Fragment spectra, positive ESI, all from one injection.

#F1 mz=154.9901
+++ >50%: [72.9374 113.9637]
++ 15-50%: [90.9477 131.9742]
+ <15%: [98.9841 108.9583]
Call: Reads as inorganic or metal-containing ion. RT = 7.5 min

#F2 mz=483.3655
+++ >50%: [483.3661 [C26H52NaO6+ precursor]]
++ 15-50%: [89.0597 115.0366 [C3H8NaO3+]]
+ <15%: [80.9220 104.9393 133.0859 283.1769 341.3068 381.3644]
Call: Likely formula C26H52O6 ([M+Na]+, ion C26H52NaO6+). A better scan would help confirm this. RT = 7.6 min

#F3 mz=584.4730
+++ >50%: [89.0598 [C4H9O2+] 133.0860 [C6H13O3+]]
++ 15-50%: [177.1122 [C8H17O4+]]
+ <15%: [371.2282 [C16H35O9+]]
Call: Tentatively CCCCCCCCCCCCCCOCCOCCOCCOCCOCCOCCOCCOCCO or a related isomer (C30H62O9, [M+NH4]+). Likely class: Organooxygen compounds. RT = 7.6 min.
Candidates for C30H62O9 [M+NH4]+, with the chance of each: CCCCCCCCCCCCCCOCCOCCOCCOCCOCCOCCOCCOCCO: 0.60; not listed: 0.40

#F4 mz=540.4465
+++ >50%: [89.0597 133.0859]
++ 15-50%: [177.1122 327.2013 [C14H31O8+]]
Call: Tentatively CCCCCCCCCCCCCCOCCOCCOCCOCCOCCOCCOCCO or a related isomer (C28H58O8, [M+NH4]+). Likely class: Organooxygen compounds. RT = 7.6 min.
Candidates for C28H58O8 [M+NH4]+, with the chance of each: CCCCCCCCCCCCCCOCCOCCOCCOCCOCCOCCOCCO: 0.61; not listed: 0.39

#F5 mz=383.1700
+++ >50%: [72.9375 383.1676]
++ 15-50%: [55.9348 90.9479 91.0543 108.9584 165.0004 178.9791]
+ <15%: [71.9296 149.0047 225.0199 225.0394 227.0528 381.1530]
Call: Probably not a sample metabolite as such: iron adduct ion, FeC13H33N3O6+. RT = 7.6 min

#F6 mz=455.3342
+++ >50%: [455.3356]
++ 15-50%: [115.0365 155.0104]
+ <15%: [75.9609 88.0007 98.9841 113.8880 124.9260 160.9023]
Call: Likely formula C24H48O6 ([M+Na]+, ion C24H48NaO6+). RT = 7.6 min

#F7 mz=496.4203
+++ >50%: [89.0597 133.0859]
++ 15-50%: [155.0105 177.1120 184.0732 283.1750 [C12H27O7+]]
+ <15%: [98.9841 104.1072]
Call: Likely formula C26H54O7 ([M+NH4]+, ion C26H58NO7+). RT = 7.6 min.
Candidates for C26H54O7 [M+NH4]+, with the chance of each: 3,6,9,12,15,18-Hexaoxadotriacontan-1-ol, CCCCCCCCCCCCCCOCCOCCOCCOCCOCCOCCO: 0.30; CCCCCCCCCCCCC(C)OCCOCCOCCOCCOCCOCCO (in silico): 0.07; not listed: 0.63

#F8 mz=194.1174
+++ >50%: [135.0441 [C8H7O2+] 194.1175 [C11H16NO2+ precursor]]
++ 15-50%: [58.0656 [C3H8N+]]
+ <15%: [89.0598 107.0489 [C7H7O+]]
Call: Tentatively (4-carboxyphenyl)methyl-trimethylazanium, C[N+](C)(C)Cc1ccc(C(=O)O)cc1 (C11H16NO2, [M]+). RT = 7.6 min.
Candidates for C11H16NO2 [M]+, with the chance of each: (4-carboxyphenyl)methyl-trimethylazanium, C[N+](C)(C)Cc1ccc(C(=O)O)cc1: 0.58; (3-carboxyphenyl)methyl-trimethylazanium, C[N+](C)(C)Cc1cccc(C(=O)O)c1: 0.06; not listed: 0.36

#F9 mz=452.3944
+++ >50%: [89.0597 133.0860 239.1490 [C10H23O6+]]
+ <15%: [85.1015 151.0963 177.1119]
Call: [M+NH4]+ of C24H50O6; probably CCCCCCCCCCCCCCOCCOCCOCCOCCOCCO or a near isomer. Likely class: Organooxygen compounds. RT = 7.6 min.
Candidates for C24H50O6 [M+NH4]+, with the chance of each: CCCCCCCCCCCCCCOCCOCCOCCOCCOCCO: 0.74; not listed: 0.26

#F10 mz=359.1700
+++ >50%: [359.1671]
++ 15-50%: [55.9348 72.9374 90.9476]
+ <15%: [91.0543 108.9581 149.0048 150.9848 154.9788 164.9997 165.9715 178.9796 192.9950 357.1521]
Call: Probably not a sample metabolite as such: iron adduct ion, FeC17H35O2S+. RT = 7.7 min

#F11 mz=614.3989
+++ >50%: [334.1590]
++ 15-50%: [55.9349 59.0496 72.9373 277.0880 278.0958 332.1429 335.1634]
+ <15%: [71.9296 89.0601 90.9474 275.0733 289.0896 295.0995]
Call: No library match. No formula scored well. Low-mass fragments fit 89.0601 C4H9O2+, 59.0496 C3H7O+. RT = 7.7 min

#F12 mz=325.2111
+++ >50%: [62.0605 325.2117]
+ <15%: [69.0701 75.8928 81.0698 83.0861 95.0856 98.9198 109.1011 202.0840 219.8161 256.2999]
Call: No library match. Ranked ion formulas (unconfirmed): C17H29N2O4+, score 0.47. Low-mass fragments fit 95.0856 C7H11+, 81.0698 C6H9+, 62.0605 C2H8NO+. RT = 7.7 min

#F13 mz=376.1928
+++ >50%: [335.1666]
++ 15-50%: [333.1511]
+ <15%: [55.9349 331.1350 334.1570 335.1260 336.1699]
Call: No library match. Ranked ion formulas (unconfirmed): C21H30NO3S+, score 0.09. RT = 7.8 min

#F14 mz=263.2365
+++ >50%: [81.0700 [C6H9+] 95.0855 [C7H11+] 245.2263 [C18H29+] 263.2367 [C18H31O+ precursor]]
++ 15-50%: [57.0703 [C4H9+] 67.0545 [C5H7+] 93.0699 [C7H9+] 109.1012 [C8H13+] 121.1012 [C9H13+] 123.1168 [C9H15+] 133.1011 [C10H13+] 147.1169 [C11H15+] 161.1326 [C12H17+]]
+ <15%: [135.1169 [C10H15+]]
Call: Ion formula C18H31O+; adduct and structure open. Likely class: Fatty Acyls. RT = 7.8 min

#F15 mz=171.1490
+++ >50%: [72.0446 [C3H6NO+] 89.0709 [C3H9N2O+] 171.1496 [C9H19N2O+ precursor]]
++ 15-50%: [83.0856 [C6H11+]]
+ <15%: [55.0546 [C4H7+] 57.0703 [C4H9+] 73.0286 92.0495 [C6H6N+] 116.9719 148.9774]
Call: Likely formula C9H18N2O ([M+H]+, ion C9H19N2O+). RT = 7.8 min.
Candidates for C9H18N2O [M+H]+, with the chance of each: 3-Cyclohexyl-1,1-dimethylurea, CN(C)C(=O)NC1CCCCC1: 0.28; not listed: 0.72

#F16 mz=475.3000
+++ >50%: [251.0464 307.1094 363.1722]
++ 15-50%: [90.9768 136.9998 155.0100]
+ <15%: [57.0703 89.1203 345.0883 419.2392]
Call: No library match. No formula scored well. Neutral losses: C4H8 to 419.2392. Low-mass fragments fit 57.0703 C4H9+. RT = 7.9 min

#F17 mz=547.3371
+++ >50%: [104.1070 155.0101 [C3H8O5P+]]
++ 15-50%: [137.0002 [C3H6O4P+] 145.0859 [C7H13O3+] 281.0793 [C10H18O7P+] 487.2806 [C25H44O7P+]]
+ <15%: [71.0495 [C4H7O+] 81.0701 [C6H9+] 95.0853 [C7H11+] 98.9846 [H4O4P+] 146.9818 193.0265 [C6H10O5P+] 211.0378 341.3000]
Call: Best ion formula, uncertain: C28H52O8P+. A better scan would help confirm this. RT = 7.9 min

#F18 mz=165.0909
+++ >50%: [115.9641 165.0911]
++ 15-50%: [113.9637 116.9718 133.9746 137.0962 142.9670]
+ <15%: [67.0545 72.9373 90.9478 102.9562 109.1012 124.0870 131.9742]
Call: Best ion formula, uncertain: C10H13O2+. Much of the strong signal is not assigned to this ion. RT = 7.9 min

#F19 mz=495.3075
+++ >50%: [98.9841 [H4O4P+] 155.0103 [C3H8O5P+]]
++ 15-50%: [173.0208 [C3H10O6P+]]
+ <15%: [81.0698 [C6H9+] 86.0965 89.0598 [C4H9O2+] 104.1069 129.9694 184.0730 358.7040]
Call: Tentatively the lipid LPG O-18:2 (C24H47O8P, [M+H]+). RT = 8.0 min

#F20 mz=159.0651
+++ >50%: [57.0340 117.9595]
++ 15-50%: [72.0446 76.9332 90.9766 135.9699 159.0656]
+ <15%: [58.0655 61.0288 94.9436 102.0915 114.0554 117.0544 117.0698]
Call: Best ion formula, uncertain: C7H11O4+. A better scan would help confirm this. RT = 8.1 min

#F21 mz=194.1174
+++ >50%: [135.0440 [C8H7O2+] 194.1176 [C11H16NO2+ precursor]]
++ 15-50%: [58.0656 [C3H8N+]]
+ <15%: [107.0491 [C7H7O+]]
Call: Tentatively (4-carboxyphenyl)methyl-trimethylazanium, C[N+](C)(C)Cc1ccc(C(=O)O)cc1 (C11H16NO2, [M]+). RT = 8.1 min.
Candidates for C11H16NO2 [M]+, with the chance of each: (4-carboxyphenyl)methyl-trimethylazanium, C[N+](C)(C)Cc1ccc(C(=O)O)cc1: 0.58; (3-carboxyphenyl)methyl-trimethylazanium, C[N+](C)(C)Cc1cccc(C(=O)O)c1: 0.06; not listed: 0.36

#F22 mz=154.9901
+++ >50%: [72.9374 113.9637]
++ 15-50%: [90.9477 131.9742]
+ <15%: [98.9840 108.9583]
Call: Reads as inorganic or metal-containing ion. RT = 8.2 min

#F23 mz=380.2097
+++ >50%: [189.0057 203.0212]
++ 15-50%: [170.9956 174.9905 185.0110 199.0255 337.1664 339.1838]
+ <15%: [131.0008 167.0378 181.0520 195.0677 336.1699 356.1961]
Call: Reads as metal adduct ion. RT = 8.2 min

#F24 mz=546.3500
+++ >50%: [104.1070 [C5H14NO+]]
++ 15-50%: [146.9817 [C2H5NaO4P+] 155.0106 487.2787 [C23H45NaO7P+]]
+ <15%: [67.0548 [C5H7+] 81.0698 [C6H9+] 86.0967 [C5H12N+] 95.0856 [C7H11+] 145.0861 [C7H13O3+] 211.0379 281.0788 358.4445 363.7533 546.3463]
Call: Tentatively the lipid LPC 18:0 (C26H54NO7P, [M+Na]+). RT = 8.2 min

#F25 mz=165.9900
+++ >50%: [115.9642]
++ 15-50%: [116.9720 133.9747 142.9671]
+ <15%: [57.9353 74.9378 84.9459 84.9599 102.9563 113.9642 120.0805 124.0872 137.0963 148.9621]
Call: Reads as inorganic or metal-containing ion. RT = 8.3 min

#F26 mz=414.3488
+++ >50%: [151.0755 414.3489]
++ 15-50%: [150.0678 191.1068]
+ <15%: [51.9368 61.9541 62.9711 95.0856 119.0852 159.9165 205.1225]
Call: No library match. Ranked ion formulas (unconfirmed): C24H49NO2P+, score 0.21. Low-mass fragments fit 119.0852 C9H11+, 95.0856 C7H11+. RT = 8.3 min

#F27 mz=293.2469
+++ >50%: [67.0546 [C5H7+] 81.0701 [C6H9+] 95.0856 [C7H11+]]
++ 15-50%: [109.1012 [C8H13+] 123.1168 [C9H15+] 137.1329 [C10H17+] 293.2479 [C19H33O2+ precursor]]
+ <15%: [79.0548 [C6H7+] 83.0856 [C6H11+] 93.0699 [C7H9+] 107.0854 [C8H11+] 119.0856 [C9H11+] 131.0859 [C10H11+] 151.1109 [C10H15O+]]
Call: Tentatively the lipid FA 18:3 methyl ester (C19H32O2, [M+H]+). RT = 8.3 min

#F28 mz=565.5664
+++ >50%: [282.2785 [C18H36NO+] 310.3100 [C20H40NO+]]
++ 15-50%: [281.2950 [C18H37N2+] 299.3057 [C18H39N2O+]]
+ <15%: [59.0496 [C3H7O+] 88.0045 166.8063 209.0092 217.9321 327.3368 [C20H43N2O+] 417.1318]
Call: [M+H]+ of C36H72N2O2; probably N-[2-(hexadecanoylamino)ethyl]octadecanamide, CCCCCCCCCCCCCCCCCC(=O)NCCNC(=O)CCCCCCCCCCCCCCC or a near isomer. RT = 8.4 min.
Candidates for C36H72N2O2 [M+H]+, with the chance of each: N-[2-(hexadecanoylamino)ethyl]octadecanamide, CCCCCCCCCCCCCCCCCC(=O)NCCNC(=O)CCCCCCCCCCCCCCC: 0.71; not listed: 0.29

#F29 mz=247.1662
+++ >50%: [124.0869 [C6H10N3+]]
+ <15%: [121.1012]
Call: Best ion formula, uncertain: C12H19N6+. RT = 8.6 min

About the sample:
Source: Mus musculus
MS platform: Q Exactive
Method: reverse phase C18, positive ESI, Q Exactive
Extract: methanol-water (1:1)
Material: caecum
Dataset: ABX 3D Mouse Plates 1-16
